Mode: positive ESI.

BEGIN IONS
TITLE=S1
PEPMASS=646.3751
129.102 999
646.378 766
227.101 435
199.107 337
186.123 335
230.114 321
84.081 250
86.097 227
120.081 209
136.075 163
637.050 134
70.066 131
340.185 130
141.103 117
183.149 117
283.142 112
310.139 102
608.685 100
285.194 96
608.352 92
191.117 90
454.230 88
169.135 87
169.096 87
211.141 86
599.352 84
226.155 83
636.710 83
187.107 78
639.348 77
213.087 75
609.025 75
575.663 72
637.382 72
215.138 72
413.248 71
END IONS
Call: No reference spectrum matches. No formula scored well. Low-mass fragments fit 141.103 C7H13N2O+, 136.075 C8H10NO+, 120.081 C8H10N+, 86.097 C5H12N+, 84.081 C5H10N+. Often a marker: 136.075 (tyrosine immonium), 120.081 (phenylalanine immonium), 86.097 (leucine or isoleucine immonium); isomers are possible. RT = 4.3 min

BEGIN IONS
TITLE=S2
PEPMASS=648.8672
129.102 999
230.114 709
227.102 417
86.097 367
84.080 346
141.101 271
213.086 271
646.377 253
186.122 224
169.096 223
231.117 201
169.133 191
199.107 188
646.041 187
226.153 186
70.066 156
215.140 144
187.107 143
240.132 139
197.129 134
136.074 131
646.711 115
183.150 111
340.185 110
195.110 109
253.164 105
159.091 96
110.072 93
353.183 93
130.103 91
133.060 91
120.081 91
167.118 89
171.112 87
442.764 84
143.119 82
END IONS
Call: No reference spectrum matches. No formula scored well. Low-mass fragments fit 169.133 C9H17N2O+, 167.118 C9H15N2O+, 129.102 C6H13N2O+, 86.097 C5H12N+. Often a marker: 86.097 (leucine or isoleucine immonium); isomers are possible. RT = 4.3 min

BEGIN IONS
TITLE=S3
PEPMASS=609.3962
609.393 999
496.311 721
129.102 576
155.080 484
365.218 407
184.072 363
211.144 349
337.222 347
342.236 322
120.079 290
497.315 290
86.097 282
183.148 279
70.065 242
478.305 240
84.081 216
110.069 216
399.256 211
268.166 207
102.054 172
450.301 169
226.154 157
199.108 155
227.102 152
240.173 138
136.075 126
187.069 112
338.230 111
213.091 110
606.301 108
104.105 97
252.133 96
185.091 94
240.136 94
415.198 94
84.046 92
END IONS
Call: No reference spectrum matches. No formula scored well. Low-mass fragments fit 86.097 C5H12N+, 84.081 C5H10N+, 70.065 C4H8N+. Often a marker: 84.081 (lysine or pipecolate immonium), 70.065 (proline immonium); isomers are possible. RT = 4.3 min

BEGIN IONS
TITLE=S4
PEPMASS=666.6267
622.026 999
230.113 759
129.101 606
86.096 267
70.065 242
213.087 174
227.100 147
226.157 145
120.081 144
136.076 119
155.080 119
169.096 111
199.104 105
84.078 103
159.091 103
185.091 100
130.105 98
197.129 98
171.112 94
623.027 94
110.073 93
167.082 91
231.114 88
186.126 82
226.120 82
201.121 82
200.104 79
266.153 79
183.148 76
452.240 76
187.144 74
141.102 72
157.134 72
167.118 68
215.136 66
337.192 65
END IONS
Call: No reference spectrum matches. No formula scored well. Low-mass fragments fit 167.118 C9H15N2O+, 167.082 C8H11N2O2+, 157.134 C8H17N2O+, 120.081 C8H10N+, 86.096 C5H12N+, 70.065 C4H8N+. Often a marker: 86.096 (leucine or isoleucine immonium), 70.065 (proline immonium); isomers are possible. RT = 4.3 min

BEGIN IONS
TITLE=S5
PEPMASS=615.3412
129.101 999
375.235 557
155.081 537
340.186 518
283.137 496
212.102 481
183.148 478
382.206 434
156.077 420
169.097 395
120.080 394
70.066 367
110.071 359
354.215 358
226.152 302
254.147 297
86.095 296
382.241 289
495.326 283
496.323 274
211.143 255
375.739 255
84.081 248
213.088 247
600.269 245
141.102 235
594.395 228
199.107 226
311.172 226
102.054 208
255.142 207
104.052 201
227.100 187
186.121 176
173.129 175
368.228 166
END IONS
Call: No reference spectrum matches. No formula scored well. Low-mass fragments fit 173.129 C8H17N2O2+, 169.097 C8H13N2O2+, 156.077 C6H10N3O2+, 110.071 C5H8N3+, 84.081 C5H10N+. Often a marker: 110.071 (histidine immonium), 84.081 (lysine or pipecolate immonium); isomers are possible. RT = 4.3 min

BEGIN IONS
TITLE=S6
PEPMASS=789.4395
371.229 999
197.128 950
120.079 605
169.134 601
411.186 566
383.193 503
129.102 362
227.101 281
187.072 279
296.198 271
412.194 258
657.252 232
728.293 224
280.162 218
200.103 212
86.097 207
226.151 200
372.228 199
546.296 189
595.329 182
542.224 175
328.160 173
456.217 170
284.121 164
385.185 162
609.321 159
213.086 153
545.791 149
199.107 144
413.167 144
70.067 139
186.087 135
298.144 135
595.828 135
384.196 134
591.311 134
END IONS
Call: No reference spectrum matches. No formula scored well. Low-mass fragments fit 169.134 C9H17N2O+, 129.102 C6H13N2O+. RT = 4.4 min

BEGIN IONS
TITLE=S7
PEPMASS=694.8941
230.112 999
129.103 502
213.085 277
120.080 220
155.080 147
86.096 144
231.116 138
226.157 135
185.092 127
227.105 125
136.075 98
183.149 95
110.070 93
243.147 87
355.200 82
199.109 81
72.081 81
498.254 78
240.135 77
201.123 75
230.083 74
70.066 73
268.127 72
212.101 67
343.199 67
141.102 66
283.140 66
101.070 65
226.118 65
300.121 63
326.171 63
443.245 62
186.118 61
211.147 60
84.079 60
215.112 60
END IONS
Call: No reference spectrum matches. No formula scored well. Low-mass fragments fit 141.102 C7H13N2O+, 129.103 C6H13N2O+, 86.096 C5H12N+, 72.081 C4H10N+. RT = 4.4 min

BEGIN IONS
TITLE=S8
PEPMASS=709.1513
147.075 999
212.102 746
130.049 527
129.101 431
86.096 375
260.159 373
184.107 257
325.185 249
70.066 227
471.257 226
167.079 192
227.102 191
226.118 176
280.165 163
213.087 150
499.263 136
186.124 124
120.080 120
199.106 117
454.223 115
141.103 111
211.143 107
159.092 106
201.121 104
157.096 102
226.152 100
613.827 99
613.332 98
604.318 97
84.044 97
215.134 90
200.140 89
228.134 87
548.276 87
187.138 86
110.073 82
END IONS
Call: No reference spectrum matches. No formula scored well. Low-mass fragments fit 159.092 C10H11N2+, 141.103 C7H13N2O+, 130.049 C5H8NO3+, 86.096 C5H12N+, 84.044 C4H6NO+, 70.066 C4H8N+. Often a marker: 86.096 (leucine or isoleucine immonium), 70.066 (proline immonium); isomers are possible. RT = 4.4 min

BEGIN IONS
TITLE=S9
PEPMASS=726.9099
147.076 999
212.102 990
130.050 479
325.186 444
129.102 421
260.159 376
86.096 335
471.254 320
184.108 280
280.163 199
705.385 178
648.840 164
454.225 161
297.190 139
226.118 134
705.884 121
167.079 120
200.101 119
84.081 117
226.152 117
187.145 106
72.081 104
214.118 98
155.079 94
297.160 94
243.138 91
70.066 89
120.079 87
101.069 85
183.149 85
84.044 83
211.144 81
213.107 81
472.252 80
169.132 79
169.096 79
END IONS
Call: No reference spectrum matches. No formula scored well. Low-mass fragments fit 147.076 C5H11N2O3+, 130.050 C5H8NO3+, 129.102 C6H13N2O+, 86.096 C5H12N+, 84.081 C5H10N+, 84.044 C4H6NO+, 72.081 C4H10N+. Often a marker: 86.096 (leucine or isoleucine immonium); isomers are possible. RT = 4.4 min

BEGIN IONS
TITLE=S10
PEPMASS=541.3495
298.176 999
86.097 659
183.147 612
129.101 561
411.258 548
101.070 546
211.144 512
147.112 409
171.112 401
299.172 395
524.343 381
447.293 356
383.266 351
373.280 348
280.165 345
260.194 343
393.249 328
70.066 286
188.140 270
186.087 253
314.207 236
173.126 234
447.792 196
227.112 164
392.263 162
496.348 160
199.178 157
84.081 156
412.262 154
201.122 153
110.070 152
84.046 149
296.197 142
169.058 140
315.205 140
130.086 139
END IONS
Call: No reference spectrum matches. No formula scored well. Low-mass fragments fit 147.112 C6H15N2O2+, 86.097 C5H12N+, 84.081 C5H10N+. Often a marker: 86.097 (leucine or isoleucine immonium), 84.081 (lysine or pipecolate immonium); isomers are possible. RT = 4.5 min

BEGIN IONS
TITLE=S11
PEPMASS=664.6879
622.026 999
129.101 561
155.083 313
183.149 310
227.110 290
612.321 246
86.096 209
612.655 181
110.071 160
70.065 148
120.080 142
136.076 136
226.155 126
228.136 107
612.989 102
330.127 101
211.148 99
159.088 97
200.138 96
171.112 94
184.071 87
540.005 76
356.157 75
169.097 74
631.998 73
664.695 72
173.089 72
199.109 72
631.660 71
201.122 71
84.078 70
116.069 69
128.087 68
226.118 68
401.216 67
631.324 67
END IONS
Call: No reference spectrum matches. No formula scored well. Low-mass fragments fit 169.097 C8H13N2O2+, 136.076 C8H10NO+, 120.080 C8H10N+, 110.071 C5H8N3+, 86.096 C5H12N+, 70.065 C4H8N+. Often a marker: 110.071 (histidine immonium); isomers are possible. RT = 4.5 min

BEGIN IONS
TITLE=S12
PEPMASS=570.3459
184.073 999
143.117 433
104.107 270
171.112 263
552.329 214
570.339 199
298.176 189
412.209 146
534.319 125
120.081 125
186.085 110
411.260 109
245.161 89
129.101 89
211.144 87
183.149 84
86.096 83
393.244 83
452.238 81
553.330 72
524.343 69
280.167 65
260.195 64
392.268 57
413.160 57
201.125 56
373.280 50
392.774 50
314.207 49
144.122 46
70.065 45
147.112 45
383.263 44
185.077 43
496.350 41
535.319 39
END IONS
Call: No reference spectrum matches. No formula scored well. Low-mass fragments fit 120.081 C8H10N+, 104.107 C5H14NO+, 86.096 C5H12N+. Often a marker: 104.107 (choline); isomers are possible. RT = 4.6 min

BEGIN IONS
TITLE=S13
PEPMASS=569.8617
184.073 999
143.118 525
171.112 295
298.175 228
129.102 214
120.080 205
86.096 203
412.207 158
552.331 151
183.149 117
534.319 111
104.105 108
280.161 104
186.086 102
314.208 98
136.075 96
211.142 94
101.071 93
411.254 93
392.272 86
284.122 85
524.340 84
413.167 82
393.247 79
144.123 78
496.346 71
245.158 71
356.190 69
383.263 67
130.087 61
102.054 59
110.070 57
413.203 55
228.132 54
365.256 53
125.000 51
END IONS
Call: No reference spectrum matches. No formula scored well. Low-mass fragments fit 143.118 C7H15N2O+, 136.075 C8H10NO+, 129.102 C6H13N2O+, 101.071 C4H9N2O+, 86.096 C5H12N+. RT = 4.6 min

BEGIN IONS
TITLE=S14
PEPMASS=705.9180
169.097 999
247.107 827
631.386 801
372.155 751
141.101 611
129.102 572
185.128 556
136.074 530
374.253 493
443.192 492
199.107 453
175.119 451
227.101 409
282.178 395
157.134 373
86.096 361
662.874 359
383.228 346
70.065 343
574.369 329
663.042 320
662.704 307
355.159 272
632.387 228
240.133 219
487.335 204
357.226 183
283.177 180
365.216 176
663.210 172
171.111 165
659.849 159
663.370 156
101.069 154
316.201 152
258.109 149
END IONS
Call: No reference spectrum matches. No formula scored well. Low-mass fragments fit 169.097 C8H13N2O2+, 157.134 C8H17N2O+, 129.102 C6H13N2O+, 86.096 C5H12N+, 70.065 C4H8N+. Often a marker: 86.096 (leucine or isoleucine immonium), 70.065 (proline immonium); isomers are possible. RT = 4.6 min

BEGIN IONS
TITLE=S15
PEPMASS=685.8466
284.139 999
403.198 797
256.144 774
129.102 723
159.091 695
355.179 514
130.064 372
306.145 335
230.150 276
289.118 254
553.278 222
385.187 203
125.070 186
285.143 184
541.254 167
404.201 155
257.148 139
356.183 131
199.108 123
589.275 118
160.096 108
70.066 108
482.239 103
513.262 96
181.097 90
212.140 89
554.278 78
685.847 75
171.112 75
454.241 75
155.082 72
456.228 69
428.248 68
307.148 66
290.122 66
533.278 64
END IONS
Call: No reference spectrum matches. No formula scored well. Low-mass fragments fit 159.091 C10H11N2+, 155.082 C7H11N2O2+, 130.064 C9H8N+, 129.102 C6H13N2O+, 70.066 C4H8N+. Often a marker: 159.091 (tryptophan immonium), 130.064 (indole methylene); isomers are possible. RT = 4.6 min

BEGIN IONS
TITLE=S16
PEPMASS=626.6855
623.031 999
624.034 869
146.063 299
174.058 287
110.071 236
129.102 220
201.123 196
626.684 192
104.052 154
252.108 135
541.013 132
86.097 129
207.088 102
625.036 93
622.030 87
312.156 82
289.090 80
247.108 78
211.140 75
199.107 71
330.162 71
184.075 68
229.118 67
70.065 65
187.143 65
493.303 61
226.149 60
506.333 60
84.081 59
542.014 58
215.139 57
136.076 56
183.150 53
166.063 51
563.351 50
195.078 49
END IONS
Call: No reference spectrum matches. No formula scored well. Low-mass fragments fit 136.076 C8H10NO+, 129.102 C6H13N2O+, 110.071 C5H8N3+, 86.097 C5H12N+, 70.065 C4H8N+. Often a marker: 110.071 (histidine immonium); isomers are possible. RT = 4.7 min

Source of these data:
Source given for the study: food metagenome
Mass spectrometer: maXis
Run details: material: duck (breast) raw; treatment: raw; extract: ethanol; method: C18 RP-UHPLC, positive polarity, Bruker maXis Impact
Project: GFOP - Food - Plate5 meat
Tags: Global FoodOmics, food, metabolome, meat, raw, microbiome
